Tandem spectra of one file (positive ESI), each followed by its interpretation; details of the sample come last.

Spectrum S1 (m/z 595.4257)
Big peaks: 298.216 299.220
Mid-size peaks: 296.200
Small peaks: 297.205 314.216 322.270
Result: Ion formula probably C40H55N2O2+. Likely class: Quinolines and derivatives. Eluted at 6.6 min.
Peak assignments: 296.200: C20H26NO+; 298.216: C20H28NO+

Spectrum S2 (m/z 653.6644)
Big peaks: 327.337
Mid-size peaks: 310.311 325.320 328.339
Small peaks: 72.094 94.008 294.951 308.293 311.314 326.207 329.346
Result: Ion formula probably C40H85N4O2+. Eluted at 6.8 min.
Peak assignments: 310.311: C20H40NO+; 325.320: C20H41N2O+; 327.337: C20H43N2O+

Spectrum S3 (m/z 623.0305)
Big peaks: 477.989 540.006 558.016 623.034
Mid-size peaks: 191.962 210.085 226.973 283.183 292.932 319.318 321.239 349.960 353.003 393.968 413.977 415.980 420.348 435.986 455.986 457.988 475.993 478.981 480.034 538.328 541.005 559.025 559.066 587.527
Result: Unknown. Eluted at 7.2 min.

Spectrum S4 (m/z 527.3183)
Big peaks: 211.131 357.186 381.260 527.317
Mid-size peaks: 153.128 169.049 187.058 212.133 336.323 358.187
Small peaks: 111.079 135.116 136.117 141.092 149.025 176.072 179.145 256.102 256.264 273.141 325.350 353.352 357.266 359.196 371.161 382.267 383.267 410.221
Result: Likely Rha-C10-C10, CCCCCCCC(CC(=O)O)OC(=O)CC(CCCCCCC)OC1OC(C)C(O)C(O)C1O or a close isomer (C26H48O9, [M+Na]+). Likely class: Fatty Acyls. Eluted at 7.3 min.
Candidates for C26H48O9 [M+Na]+, with the chance of each: 0.77 Rha-C10-C10, CCCCCCCC(CC(=O)O)OC(=O)CC(CCCCCCC)OC1OC(C)C(O)C(O)C1O; 0.23 something else
Peak assignments: 111.079: C5H12NaO+; 135.116: C10H15+; 141.092: C8H13O2+; 153.128: C10H17O+; 169.049: C8H9O4+; 187.058: C6H12NaO5+; 211.131: C10H20NaO3+; 357.186: C16H30NaO7+ loss of C10H18O2; 357.266: C20H37O5+ loss of C6H11NaO4; 381.260: C20H38NaO5+ loss of C6H10O4; 527.317: C26H48NaO9+ precursor

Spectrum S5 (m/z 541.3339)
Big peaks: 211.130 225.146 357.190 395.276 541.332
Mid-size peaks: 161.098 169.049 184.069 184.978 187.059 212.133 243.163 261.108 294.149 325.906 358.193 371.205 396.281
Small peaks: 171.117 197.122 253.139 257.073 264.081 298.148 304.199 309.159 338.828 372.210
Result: Ion formula probably C27H50NaO9+. A better scan would help confirm this. Eluted at 7.7 min.
Candidates for C27H50O9 [M+Na]+, with the chance of each: 0.11 CCCCCCCC(COC1OC(C)C(O)C(O)C1O)CC(=O)OC(CCCCCCC)CC(=O)O; 0.03 CCCCCCCC(CC(=O)OC(CCCCCCC)CC(=O)O)OCC1OC(C)C(O)C(O)C1O; 0.86 something else
Peak assignments: 169.049: C8H9O4+; 171.117: C13H15+; 187.059: C8H11O5+; 211.130: C10H20NaO3+; 225.146: C11H22NaO3+; 253.139: C12H22NaO4+; 395.276: C21H40NaO5+ loss of C6H10O4; 541.332: C27H50NaO9+ precursor

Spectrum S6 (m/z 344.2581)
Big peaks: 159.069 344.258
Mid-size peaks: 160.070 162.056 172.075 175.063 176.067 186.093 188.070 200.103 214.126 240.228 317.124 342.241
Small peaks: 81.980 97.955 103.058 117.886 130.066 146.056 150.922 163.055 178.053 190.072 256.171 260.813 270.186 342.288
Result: The ion is C22H34NO2+. Eluted at 7.8 min.

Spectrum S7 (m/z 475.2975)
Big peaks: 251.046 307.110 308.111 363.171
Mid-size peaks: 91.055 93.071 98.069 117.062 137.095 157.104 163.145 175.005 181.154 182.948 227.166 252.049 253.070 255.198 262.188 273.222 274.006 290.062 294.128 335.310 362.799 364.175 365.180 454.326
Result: C28H44O4P+; most likely C28H43O4P as [M+H]+. No structure assigned. Eluted at 8.2 min.
Candidates for C28H43O4P [M+H]+, with the chance of each: 0.23 CC(C)(C)CC(C)(C)c1ccc(OP(=O)(O)Oc2ccc(C(C)(C)CC(C)(C)C)cc2)cc1; 0.12 bis(2,4-ditert-butylphenyl) hydrogen phosphate, CC(C)(C)c1ccc(OP(=O)(O)Oc2ccc(C(C)(C)C)cc2C(C)(C)C)c(C(C)(C)C)c1; 0.03 bis(4-tert-butylphenyl) 2-ethylhexyl phosphate, CCCCC(CC)COP(=O)(Oc1ccc(C(C)(C)C)cc1)Oc1ccc(C(C)(C)C)cc1; 0.62 something else
Peak assignments: 91.055: C7H7+; 93.071: C7H9+; 251.046: C12H12O4P+; 273.222: C19H29O+; 307.110: C16H20O4P+ loss of C12H24; 363.171: C20H28O4P+ loss of C8H16

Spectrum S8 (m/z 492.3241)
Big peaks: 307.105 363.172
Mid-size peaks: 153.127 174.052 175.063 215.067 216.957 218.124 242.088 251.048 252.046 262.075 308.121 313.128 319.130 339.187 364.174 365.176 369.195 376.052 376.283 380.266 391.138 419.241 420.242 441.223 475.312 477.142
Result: Ion formula probably C30H42N3O3+. A better scan would help confirm this. Eluted at 8.2 min.
Peak assignments: 153.127: C10H17O+; 307.105: C18H15N2O3+ loss of C12H27N; 363.172: C22H23N2O3+ loss of C8H19N; 376.283: C23H38NO3+ loss of C7H4N2

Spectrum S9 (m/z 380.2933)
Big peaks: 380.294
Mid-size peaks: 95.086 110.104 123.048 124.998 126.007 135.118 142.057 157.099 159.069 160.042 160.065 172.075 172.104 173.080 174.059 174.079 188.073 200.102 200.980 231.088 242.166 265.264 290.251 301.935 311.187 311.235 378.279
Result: Ion formula probably C26H38NO+. A better scan would help confirm this. Eluted at 8.3 min.

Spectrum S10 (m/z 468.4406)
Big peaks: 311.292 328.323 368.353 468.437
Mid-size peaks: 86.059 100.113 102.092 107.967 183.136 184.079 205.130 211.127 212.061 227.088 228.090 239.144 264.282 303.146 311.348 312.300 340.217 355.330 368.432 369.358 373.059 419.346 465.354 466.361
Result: Ion formula probably C29H58NO3+. Eluted at 8.5 min.

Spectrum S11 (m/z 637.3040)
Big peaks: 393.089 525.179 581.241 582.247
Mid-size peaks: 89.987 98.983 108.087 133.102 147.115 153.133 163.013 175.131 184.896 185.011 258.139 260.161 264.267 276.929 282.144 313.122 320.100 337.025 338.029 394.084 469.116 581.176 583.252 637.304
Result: Mass differences fit C4H8 to 581.241. Small ions: 133.102 C10H13+. Eluted at 8.7 min.

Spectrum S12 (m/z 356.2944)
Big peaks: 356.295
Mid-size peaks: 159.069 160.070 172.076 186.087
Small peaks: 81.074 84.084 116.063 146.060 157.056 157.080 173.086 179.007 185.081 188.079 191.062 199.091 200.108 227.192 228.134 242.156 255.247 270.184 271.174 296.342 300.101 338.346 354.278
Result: Ion formula probably C24H38NO+. Eluted at 8.8 min.

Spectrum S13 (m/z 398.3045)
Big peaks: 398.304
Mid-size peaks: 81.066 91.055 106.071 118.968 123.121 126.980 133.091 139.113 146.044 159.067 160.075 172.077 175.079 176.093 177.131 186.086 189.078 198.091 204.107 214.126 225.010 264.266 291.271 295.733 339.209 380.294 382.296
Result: Ion formula probably C26H40NO2+. Eluted at 8.8 min.

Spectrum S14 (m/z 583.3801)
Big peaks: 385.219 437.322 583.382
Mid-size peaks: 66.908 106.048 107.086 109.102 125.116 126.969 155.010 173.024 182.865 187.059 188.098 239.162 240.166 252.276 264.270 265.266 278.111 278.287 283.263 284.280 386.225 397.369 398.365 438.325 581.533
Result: Ion formula probably C28H57NO9P+. What was isolated is the M+1 isotope of that ion. Eluted at 8.8 min.

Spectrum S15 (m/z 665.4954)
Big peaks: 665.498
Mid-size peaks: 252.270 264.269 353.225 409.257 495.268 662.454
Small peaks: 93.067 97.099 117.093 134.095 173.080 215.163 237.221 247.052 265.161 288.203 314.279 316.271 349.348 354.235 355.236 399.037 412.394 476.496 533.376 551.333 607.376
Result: Tentatively the lipid PE 30:0 (C35H70NO8P, [M+H]+). What was isolated is the M+1 isotope of that ion. Eluted at 9.5 min.

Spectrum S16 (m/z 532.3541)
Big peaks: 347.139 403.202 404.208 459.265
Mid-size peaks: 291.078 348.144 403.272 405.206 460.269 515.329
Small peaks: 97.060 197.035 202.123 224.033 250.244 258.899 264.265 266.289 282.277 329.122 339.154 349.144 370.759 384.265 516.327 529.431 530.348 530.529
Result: Ion formula probably C33H46N3O3+. A better scan would help confirm this. Eluted at 9.6 min.
Peak assignments: 202.123: C13H16NO+; 282.277: C18H36NO+; 347.139: C21H19N2O3+ loss of C12H27N; 384.265: C23H34N3O2+ loss of C10H12O; 403.202: C25H27N2O3+ loss of C8H19N; 403.272: C27H35N2O+ loss of C6H11NO2; 459.265: C29H35N2O3+ loss of C4H11N; 515.329: C33H43N2O3+ loss of NH3; 516.327: C32H42N3O3+ loss of CH4

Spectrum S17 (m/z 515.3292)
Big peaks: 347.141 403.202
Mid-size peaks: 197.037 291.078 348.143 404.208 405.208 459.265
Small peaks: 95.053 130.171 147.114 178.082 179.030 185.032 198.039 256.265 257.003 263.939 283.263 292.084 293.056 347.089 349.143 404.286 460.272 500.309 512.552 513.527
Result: C31H48O4P+; most likely C31H47O4P as [M+H]+. No structure assigned. Eluted at 9.6 min.
Candidates for C31H47O4P [M+H]+, with the chance of each: 0.06 CC(=O)CP(=O)(Oc1ccc(C(C)(C)C)cc1C(C)(C)C)Oc1ccc(C(C)(C)C)cc1C(C)(C)C (in silico); 0.06 CC(C)(C)c1cc2c(c(C(C)(C)C)c1)OP(=O)(O)Oc1c(cc(C(C)(C)C)cc1C(C)(C)C)CCC2; 0.88 something else
Peak assignments: 291.078: C15H16O4P+; 347.141: C19H24O4P+ loss of C12H24; 403.202: C23H32O4P+ loss of C8H16; 459.265: C27H40O4P+ loss of C4H8

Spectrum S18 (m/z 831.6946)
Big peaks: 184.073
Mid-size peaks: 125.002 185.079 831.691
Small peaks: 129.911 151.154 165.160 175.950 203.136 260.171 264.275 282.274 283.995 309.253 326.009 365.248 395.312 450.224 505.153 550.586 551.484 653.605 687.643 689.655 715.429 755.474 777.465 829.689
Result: Ion formula probably C47H96N2O7P+. Likely class: Glycerophospholipids. Eluted at 9.7 min.
Peak assignments: 184.073: C5H15NO4P+

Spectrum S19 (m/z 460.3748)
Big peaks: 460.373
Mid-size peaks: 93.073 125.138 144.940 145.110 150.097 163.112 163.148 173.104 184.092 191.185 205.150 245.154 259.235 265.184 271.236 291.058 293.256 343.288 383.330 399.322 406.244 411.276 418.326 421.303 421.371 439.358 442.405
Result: Ion formula probably C27H51NNaO3+. This ion alone may not settle the call. Eluted at 10.0 min.

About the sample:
Study organism: Homo sapiens
MS platform: maXis
Preparation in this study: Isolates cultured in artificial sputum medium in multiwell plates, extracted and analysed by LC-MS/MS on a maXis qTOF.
Medium: artificial sputum medium
Material: culture
Data set: CF Strains ASM Media
Keywords: Cystic Fibrosis, isolates, pathogen
